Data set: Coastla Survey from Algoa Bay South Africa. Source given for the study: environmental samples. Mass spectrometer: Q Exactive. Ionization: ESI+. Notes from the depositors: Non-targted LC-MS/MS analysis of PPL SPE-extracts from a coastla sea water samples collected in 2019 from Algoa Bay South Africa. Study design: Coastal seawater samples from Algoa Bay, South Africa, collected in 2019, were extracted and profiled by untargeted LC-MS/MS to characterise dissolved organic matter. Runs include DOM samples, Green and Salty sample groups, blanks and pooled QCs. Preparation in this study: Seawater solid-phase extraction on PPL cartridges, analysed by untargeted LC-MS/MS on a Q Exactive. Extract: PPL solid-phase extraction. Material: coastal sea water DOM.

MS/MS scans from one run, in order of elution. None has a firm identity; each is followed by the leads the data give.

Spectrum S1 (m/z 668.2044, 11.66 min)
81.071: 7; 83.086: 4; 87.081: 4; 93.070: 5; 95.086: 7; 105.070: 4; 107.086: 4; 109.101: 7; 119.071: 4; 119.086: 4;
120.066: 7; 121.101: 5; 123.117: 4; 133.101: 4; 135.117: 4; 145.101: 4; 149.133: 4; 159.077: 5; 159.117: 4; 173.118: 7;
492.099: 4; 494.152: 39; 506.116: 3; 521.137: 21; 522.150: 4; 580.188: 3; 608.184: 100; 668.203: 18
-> Precursor loses C2H4O2 to 608.184. By mass alone: 173.118 C9H17O3+, 159.077 C6H11N2O3+, 121.101 C9H13+, 120.066 C4H10NO3+, 109.101 C8H13+, 95.086 C7H11+, 93.070 C7H9+. No confident formula. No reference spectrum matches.

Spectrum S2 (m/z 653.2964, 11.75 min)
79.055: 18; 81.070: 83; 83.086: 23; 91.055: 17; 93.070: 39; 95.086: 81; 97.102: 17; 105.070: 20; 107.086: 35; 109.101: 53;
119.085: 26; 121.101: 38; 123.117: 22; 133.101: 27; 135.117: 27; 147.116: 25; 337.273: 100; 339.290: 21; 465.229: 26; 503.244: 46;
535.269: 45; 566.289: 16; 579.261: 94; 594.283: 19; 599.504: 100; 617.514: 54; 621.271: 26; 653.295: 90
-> Ion C37H41N4O7+, likely [M+H]+ of C37H40N4O7; structure open. Class: Tetrapyrroles and derivatives. A better scan would help confirm this. (p = 0.87).
Peaks: m/z 79.055 C6H7+; m/z 81.070 C6H9+; m/z 83.086 C6H11+; m/z 91.055 C7H7+; m/z 93.070 C7H9+; m/z 95.086 C7H11+; m/z 97.102 C7H13+; m/z 105.070 C8H9+; m/z 107.086 C8H11+; m/z 109.101 C8H13+; m/z 119.085 C9H11+; m/z 121.101 C9H13+; m/z 123.117 C9H15+; m/z 133.101 C10H13+; m/z 135.117 C10H15+; m/z 147.116 C11H15+; m/z 566.289 C34H38N4O4+•; m/z 579.261 C34H35N4O5+ (C3H6O2 lost); m/z 621.271 C36H37N4O6+ (CH4O lost); m/z 653.295 C37H41N4O7+ precursor
Structure candidates for C37H40N4O7 [M+H]+, most likely first: C=Cc1c(C)c2cc3nc(c4c5nc(cc6[nH]c(cc1[nH]2)c(C)c6CC)C(C)=C5C(=O)OC4(OC)C(=O)OC)C(CCC(=O)OC)C3C: 0.24; C=Cc1c2[nH]c(c1C)C=C1N=C(C(=C(O)C(=O)OC)C3=NC(=CC4=NC(=C2)C(C)=C4CC)C(C)=C3C(=O)OC)C(CCC(=O)OC)C1C: 0.19; CCC1=C(C=O)c2cc3[nH]c(cc4nc(c5c6[nH]c(cc1n2)c(C)c6C(=O)C5(OC)C(=O)OC)C(CCC(=O)OC)C4C)c(C)c3CC (in silico): 0.03; other: 0.54

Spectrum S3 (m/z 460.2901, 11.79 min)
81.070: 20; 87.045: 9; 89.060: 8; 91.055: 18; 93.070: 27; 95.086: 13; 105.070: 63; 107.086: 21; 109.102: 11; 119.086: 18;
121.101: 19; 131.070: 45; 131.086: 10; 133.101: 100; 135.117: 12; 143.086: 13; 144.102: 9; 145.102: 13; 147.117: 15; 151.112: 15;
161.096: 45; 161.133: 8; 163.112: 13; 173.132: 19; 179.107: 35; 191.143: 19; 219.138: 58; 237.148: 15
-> Ion C23H42NO8+, likely [M+NH4]+ of C23H38O8; structure open. (p = 0.90).
Peaks: m/z 81.070 C6H9+; m/z 87.045 C4H7O2+; m/z 89.060 C4H9O2+; m/z 91.055 C7H7+; m/z 93.070 C7H9+; m/z 95.086 C7H11+; m/z 105.070 C8H9+; m/z 107.086 C8H11+; m/z 109.102 C8H13+; m/z 119.086 C9H11+; m/z 121.101 C9H13+; m/z 131.070 C6H11O3+; m/z 131.086 C10H11+; m/z 133.101 C10H13+; m/z 135.117 C10H15+; m/z 143.086 C11H11+; m/z 145.102 C11H13+; m/z 147.117 C11H15+; m/z 151.112 C10H15O+; m/z 161.096 C11H13O+; m/z 161.133 C12H17+; m/z 163.112 C11H15O+; m/z 173.132 C13H17+; m/z 179.107 C11H15O2+; m/z 191.143 C13H19O+; m/z 219.138 C14H19O2+; m/z 237.148 C14H21O3+

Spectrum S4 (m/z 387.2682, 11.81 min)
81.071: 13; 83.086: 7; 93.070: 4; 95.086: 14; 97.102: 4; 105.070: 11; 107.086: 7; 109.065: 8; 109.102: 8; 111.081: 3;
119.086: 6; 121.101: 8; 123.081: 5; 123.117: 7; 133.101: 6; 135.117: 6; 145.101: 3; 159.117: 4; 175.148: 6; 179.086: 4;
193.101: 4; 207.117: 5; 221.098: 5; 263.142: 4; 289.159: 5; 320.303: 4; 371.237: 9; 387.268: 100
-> By mass alone: 159.117 C12H15+, 145.101 C11H13+, 135.117 C10H15+, 133.101 C10H13+, 123.117 C9H15+, 123.081 C8H11O+, 121.101 C9H13+, 119.086 C9H11+, 111.081 C7H11O+, 109.102 C8H13+, 109.065 C7H9O+, 107.086 C8H11+, 105.070 C8H9+, 97.102 C7H13+, 95.086 C7H11+, 93.070 C7H9+. No confident formula. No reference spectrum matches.

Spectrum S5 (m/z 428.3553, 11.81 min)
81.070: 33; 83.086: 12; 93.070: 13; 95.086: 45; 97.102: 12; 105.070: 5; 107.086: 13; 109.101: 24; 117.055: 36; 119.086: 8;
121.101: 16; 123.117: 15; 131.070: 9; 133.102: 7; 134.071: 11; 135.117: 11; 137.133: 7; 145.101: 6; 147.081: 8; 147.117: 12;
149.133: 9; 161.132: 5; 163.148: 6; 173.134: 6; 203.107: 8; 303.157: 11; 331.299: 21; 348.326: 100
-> By mass alone: 163.148 C12H19+, 161.132 C12H17+, 149.133 C11H17+, 147.117 C11H15+, 145.101 C11H13+, 137.133 C10H17+, 134.071 C7H8N3+, 133.102 C10H13+, 131.070 C6H11O3+, 123.117 C9H15+, 121.101 C9H13+, 119.086 C9H11+, 117.055 C5H9O3+, 109.101 C8H13+, 107.086 C8H11+, 105.070 C8H9+, 97.102 C7H13+, 95.086 C7H11+, 93.070 C7H9+, 81.070 C6H9+. No confident formula. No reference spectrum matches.

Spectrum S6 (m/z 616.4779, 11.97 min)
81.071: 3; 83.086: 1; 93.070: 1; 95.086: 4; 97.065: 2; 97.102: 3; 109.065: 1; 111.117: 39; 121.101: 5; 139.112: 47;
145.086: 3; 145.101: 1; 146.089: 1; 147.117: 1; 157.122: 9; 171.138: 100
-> Formula candidates: C34H66NO8+ (score 0.88, explains 94%). If C34H66NO8+: fragments: 171.138 C10H19O2+, 157.122 C9H17O2+, 139.112 C9H15O+, 121.101 C9H13+, 111.117 C8H15+. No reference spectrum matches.

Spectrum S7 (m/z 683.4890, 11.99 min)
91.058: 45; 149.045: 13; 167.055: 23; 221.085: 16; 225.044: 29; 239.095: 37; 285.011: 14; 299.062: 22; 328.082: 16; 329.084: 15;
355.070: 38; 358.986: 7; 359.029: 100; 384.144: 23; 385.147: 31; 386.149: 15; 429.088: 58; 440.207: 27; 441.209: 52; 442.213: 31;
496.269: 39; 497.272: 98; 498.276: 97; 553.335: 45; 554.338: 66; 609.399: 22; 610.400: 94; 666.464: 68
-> Reads as siloxane background ion. A better scan would help confirm this. (p = 0.93)

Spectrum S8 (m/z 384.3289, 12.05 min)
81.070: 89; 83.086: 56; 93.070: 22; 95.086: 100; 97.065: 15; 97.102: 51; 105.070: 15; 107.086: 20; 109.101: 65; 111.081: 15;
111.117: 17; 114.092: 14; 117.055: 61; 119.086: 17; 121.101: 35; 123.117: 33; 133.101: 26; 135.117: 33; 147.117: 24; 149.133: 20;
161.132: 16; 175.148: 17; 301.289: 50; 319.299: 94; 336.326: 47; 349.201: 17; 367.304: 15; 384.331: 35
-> Ion C23H46NOS+, likely [M+H]+ of C23H45NOS; structure open. (p = 0.84).
Peaks: m/z 81.070 C6H9+; m/z 83.086 C6H11+; m/z 93.070 C7H9+; m/z 95.086 C7H11+; m/z 97.065 C6H9O+; m/z 97.102 C7H13+; m/z 105.070 C8H9+; m/z 107.086 C8H11+; m/z 109.101 C8H13+; m/z 111.081 C7H11O+; m/z 111.117 C8H15+; m/z 114.092 C6H12NO+; m/z 119.086 C9H11+; m/z 121.101 C9H13+; m/z 123.117 C9H15+; m/z 133.101 C10H13+; m/z 135.117 C10H15+; m/z 147.117 C11H15+; m/z 149.133 C11H17+; m/z 161.132 C12H17+; m/z 175.148 C13H19+; m/z 301.289 C22H37+ (CH9NOS lost); m/z 319.299 C22H39O+ (CH7NS lost); m/z 336.326 C22H42NO+ (CH4S lost); m/z 367.304 C23H43OS+ (NH3 lost); m/z 384.331 C23H46NOS+ precursor

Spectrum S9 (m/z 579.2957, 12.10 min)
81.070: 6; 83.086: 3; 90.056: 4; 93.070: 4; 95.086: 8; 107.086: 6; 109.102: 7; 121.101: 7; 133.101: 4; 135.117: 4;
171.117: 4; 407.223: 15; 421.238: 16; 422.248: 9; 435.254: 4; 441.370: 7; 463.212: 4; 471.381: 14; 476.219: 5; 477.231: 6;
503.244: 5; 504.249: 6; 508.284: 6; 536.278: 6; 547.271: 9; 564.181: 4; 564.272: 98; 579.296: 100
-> Composition C35H39N4O4+; not identified further. A better scan would help confirm this.

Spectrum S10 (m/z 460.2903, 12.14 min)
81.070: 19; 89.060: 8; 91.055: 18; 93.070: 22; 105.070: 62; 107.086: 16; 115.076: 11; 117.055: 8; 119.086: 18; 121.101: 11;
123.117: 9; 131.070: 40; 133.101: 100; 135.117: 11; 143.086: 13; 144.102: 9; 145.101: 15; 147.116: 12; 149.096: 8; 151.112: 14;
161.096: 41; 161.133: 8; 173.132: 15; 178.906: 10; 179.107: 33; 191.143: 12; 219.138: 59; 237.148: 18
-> Ion C23H42NO8+, likely [M+NH4]+ of C23H38O8; structure open. (p = 0.90).
Peaks: m/z 81.070 C6H9+; m/z 89.060 C4H9O2+; m/z 91.055 C7H7+; m/z 93.070 C7H9+; m/z 105.070 C8H9+; m/z 107.086 C8H11+; m/z 115.076 C6H11O2+; m/z 117.055 C5H9O3+; m/z 119.086 C9H11+; m/z 121.101 C9H13+; m/z 123.117 C9H15+; m/z 131.070 C6H11O3+; m/z 133.101 C10H13+; m/z 135.117 C10H15+; m/z 143.086 C11H11+; m/z 145.101 C11H13+; m/z 147.116 C11H15+; m/z 149.096 C10H13O+; m/z 151.112 C10H15O+; m/z 161.096 C11H13O+; m/z 161.133 C12H17+; m/z 173.132 C13H17+; m/z 179.107 C11H15O2+; m/z 191.143 C13H19O+; m/z 219.138 C14H19O2+

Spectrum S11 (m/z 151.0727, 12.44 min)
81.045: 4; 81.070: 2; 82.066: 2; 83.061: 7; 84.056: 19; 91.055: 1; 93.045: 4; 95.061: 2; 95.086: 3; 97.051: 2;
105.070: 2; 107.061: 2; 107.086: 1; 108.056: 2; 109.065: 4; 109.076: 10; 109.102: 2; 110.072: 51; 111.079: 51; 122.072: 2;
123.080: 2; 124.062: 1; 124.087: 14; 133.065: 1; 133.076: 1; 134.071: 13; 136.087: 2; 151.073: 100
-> By mass alone: 134.071 C7H8N3+, 110.072 C5H8N3+, 109.076 C6H9N2+, 109.065 C7H9O+, 95.086 C7H11+, 93.045 C5H5N2+, 84.056 C3H6N3+, 83.061 C4H7N2+, 81.045 C4H5N2+. Often a marker: 110.072 (histidine immonium); isomers are possible. No confident formula. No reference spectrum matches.

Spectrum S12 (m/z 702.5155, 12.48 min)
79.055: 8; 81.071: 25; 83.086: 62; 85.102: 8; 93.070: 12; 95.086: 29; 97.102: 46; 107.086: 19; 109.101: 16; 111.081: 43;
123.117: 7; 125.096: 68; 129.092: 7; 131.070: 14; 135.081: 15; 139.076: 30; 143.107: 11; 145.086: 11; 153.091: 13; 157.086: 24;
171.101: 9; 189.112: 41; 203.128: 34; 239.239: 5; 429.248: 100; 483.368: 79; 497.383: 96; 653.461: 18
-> Tentative composition C38H72NO10+. (p = 0.56).
Peaks: m/z 79.055 C6H7+; m/z 81.071 C6H9+; m/z 83.086 C6H11+; m/z 85.102 C6H13+; m/z 93.070 C7H9+; m/z 95.086 C7H11+; m/z 97.102 C7H13+; m/z 107.086 C8H11+; m/z 109.101 C8H13+; m/z 111.081 C7H11O+; m/z 123.117 C9H15+; m/z 125.096 C8H13O+; m/z 129.092 C7H13O2+; m/z 131.070 C6H11O3+; m/z 135.081 C9H11O+; m/z 139.076 C8H11O2+; m/z 143.107 C8H15O2+; m/z 145.086 C7H13O3+; m/z 153.091 C9H13O2+; m/z 157.086 C8H13O3+; m/z 171.101 C9H15O3+; m/z 189.112 C9H17O4+; m/z 203.128 C10H19O4+; m/z 429.248 C22H37O8+; m/z 483.368 C28H51O6+; m/z 497.383 C29H53O6+

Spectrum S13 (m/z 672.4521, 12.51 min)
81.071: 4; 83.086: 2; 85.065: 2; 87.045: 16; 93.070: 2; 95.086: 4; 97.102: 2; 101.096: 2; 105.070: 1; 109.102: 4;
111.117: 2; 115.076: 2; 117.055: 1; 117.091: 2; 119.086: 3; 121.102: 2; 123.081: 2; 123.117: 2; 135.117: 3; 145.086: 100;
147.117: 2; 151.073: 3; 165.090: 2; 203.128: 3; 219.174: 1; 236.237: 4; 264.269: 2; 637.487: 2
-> Formula candidates: C32H66NO13+ (score 0.79, explains 92%). Top candidate: [M+NH4]+ of C32H62O13. If C32H66NO13+: fragment formulas: 236.237 C16H30N+, 145.086 C7H13O3+, 109.102 C8H13+, 95.086 C7H11+, 87.045 C4H7O2+. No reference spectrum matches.

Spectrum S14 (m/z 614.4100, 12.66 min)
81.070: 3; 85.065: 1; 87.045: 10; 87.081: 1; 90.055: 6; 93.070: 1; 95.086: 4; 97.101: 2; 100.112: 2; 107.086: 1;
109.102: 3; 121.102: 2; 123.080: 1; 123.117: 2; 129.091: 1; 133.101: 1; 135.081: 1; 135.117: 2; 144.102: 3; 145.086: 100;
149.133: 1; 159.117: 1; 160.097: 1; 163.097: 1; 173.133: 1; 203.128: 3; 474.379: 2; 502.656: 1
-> By mass alone: 145.086 C7H13O3+, 90.055 C3H8NO2+, 87.045 C4H7O2+. Formula candidates: C29H60NO12+ (score 0.31, explains 94%). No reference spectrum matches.

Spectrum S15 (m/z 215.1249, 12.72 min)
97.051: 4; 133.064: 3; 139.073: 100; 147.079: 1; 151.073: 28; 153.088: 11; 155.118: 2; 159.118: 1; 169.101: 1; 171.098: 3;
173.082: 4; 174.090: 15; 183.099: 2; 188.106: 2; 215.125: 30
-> Tentatively 2-N,4-N-bis(methoxymethyl)-1,3,5-triazine-2,4,6-triamine, COCNc1nc(N)nc(NCOC)n1 or a related isomer (C7H14N6O2, [M+H]+). (p = 0.51).
Structure candidates for C7H14N6O2 [M+H]+, most likely first: 2-N,2-N-bis(methoxymethyl)-1,3,5-triazine-2,4,6-triamine, COCN(COC)c1nc(N)nc(N)n1: 0.30; 2-N,4-N-bis(methoxymethyl)-1,3,5-triazine-2,4,6-triamine, COCNc1nc(N)nc(NCOC)n1: 0.30; other: 0.40

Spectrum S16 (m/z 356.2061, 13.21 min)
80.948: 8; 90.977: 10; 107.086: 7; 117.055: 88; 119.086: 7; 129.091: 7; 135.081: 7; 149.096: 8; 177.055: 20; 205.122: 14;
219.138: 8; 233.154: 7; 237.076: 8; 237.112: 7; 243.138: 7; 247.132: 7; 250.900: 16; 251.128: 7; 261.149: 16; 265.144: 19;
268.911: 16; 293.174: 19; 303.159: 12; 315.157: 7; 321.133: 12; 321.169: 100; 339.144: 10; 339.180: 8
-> Ion C18H30NO6+, likely [M+NH4]+ of C18H26O6; structure open. (p = 0.86).
Peaks: m/z 107.086 C8H11+; m/z 117.055 C5H9O3+; m/z 119.086 C9H11+; m/z 129.091 C7H13O2+; m/z 135.081 C9H11O+; m/z 149.096 C10H13O+; m/z 177.055 C10H9O3+; m/z 205.122 C13H17O2+; m/z 219.138 C14H19O2+; m/z 233.154 C15H21O2+; m/z 237.112 C13H17O4+; m/z 243.138 C16H19O2+; m/z 247.132 C15H19O3+; m/z 251.128 C14H19O4+; m/z 261.149 C16H21O3+ (C2H9NO3 lost); m/z 265.144 C15H21O4+ (C3H9NO2 lost); m/z 293.174 C17H25O4+ (CH5NO2 lost); m/z 303.159 C18H23O4+ (2 H2O + NH3 lost); m/z 339.180 C18H27O6+ (NH3 lost)

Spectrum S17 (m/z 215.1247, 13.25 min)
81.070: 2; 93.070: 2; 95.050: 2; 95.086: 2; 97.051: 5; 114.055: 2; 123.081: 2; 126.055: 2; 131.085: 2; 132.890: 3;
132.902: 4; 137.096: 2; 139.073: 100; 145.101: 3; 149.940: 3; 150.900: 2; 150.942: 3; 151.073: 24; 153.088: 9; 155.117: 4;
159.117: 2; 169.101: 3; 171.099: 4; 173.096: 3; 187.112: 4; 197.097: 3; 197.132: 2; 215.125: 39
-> Tentatively 2-N,4-N-bis(methoxymethyl)-1,3,5-triazine-2,4,6-triamine, COCNc1nc(N)nc(NCOC)n1 or a related isomer (C7H14N6O2, [M+H]+). (p = 0.50).
Structure candidates for C7H14N6O2 [M+H]+, most likely first: 2-N,2-N-bis(methoxymethyl)-1,3,5-triazine-2,4,6-triamine, COCN(COC)c1nc(N)nc(N)n1: 0.30; 2-N,4-N-bis(methoxymethyl)-1,3,5-triazine-2,4,6-triamine, COCNc1nc(N)nc(NCOC)n1: 0.30; other: 0.40

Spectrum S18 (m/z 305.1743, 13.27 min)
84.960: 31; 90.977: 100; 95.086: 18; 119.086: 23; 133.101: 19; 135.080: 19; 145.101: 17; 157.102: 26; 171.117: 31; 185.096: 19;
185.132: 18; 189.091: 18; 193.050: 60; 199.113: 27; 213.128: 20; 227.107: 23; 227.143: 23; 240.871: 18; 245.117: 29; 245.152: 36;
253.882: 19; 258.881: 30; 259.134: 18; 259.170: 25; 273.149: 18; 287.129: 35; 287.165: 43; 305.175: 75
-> Composition C18H25O4+; not identified further. (p = 1.00).
Peaks: m/z 95.086 C7H11+; m/z 119.086 C9H11+; m/z 133.101 C10H13+; m/z 135.080 C9H11O+; m/z 145.101 C11H13+; m/z 157.102 C12H13+; m/z 171.117 C13H15+; m/z 185.096 C13H13O+; m/z 185.132 C14H17+; m/z 189.091 C12H13O2+; m/z 193.050 C10H9O4+; m/z 199.113 C14H15O+; m/z 213.128 C15H17O+ (C3H8O3 lost); m/z 227.107 C15H15O2+ (C3H10O2 lost); m/z 227.143 C16H19O+ (C2H6O3 lost); m/z 259.134 C16H19O3+ (C2H6O lost); m/z 259.170 C17H23O2+ (CH2O2 lost); m/z 273.149 C17H21O3+ (CH4O lost); m/z 287.165 C18H23O3+ (H2O lost); m/z 305.175 C18H25O4+ precursor

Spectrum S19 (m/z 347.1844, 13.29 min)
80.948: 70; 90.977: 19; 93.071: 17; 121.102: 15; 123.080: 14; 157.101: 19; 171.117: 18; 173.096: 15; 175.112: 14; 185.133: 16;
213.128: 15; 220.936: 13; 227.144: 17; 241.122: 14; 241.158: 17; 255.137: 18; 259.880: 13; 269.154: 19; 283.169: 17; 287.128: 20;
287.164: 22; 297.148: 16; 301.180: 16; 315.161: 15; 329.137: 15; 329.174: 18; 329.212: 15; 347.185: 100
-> Tentative composition C20H27O5+. (p = 0.57).
Peaks: m/z 93.071 C7H9+; m/z 121.102 C9H13+; m/z 123.080 C8H11O+; m/z 157.101 C12H13+; m/z 171.117 C13H15+; m/z 173.096 C12H13O+; m/z 175.112 C12H15O+; m/z 185.133 C14H17+; m/z 213.128 C15H17O+; m/z 227.144 C16H19O+; m/z 241.122 C16H17O2+; m/z 241.158 C17H21O+; m/z 255.137 C17H19O2+ (C3H8O3 lost); m/z 269.154 C18H21O2+ (C2H6O3 lost); m/z 283.169 C19H23O2+ (CH2O2 + H2O lost); m/z 287.128 C17H19O4+ (C3H8O lost); m/z 287.164 C18H23O3+ (C2H4O2 lost); m/z 297.148 C19H21O3+ (CH6O2 lost); m/z 301.180 C19H25O3+ (CH2O2 lost); m/z 347.185 C20H27O5+ precursor
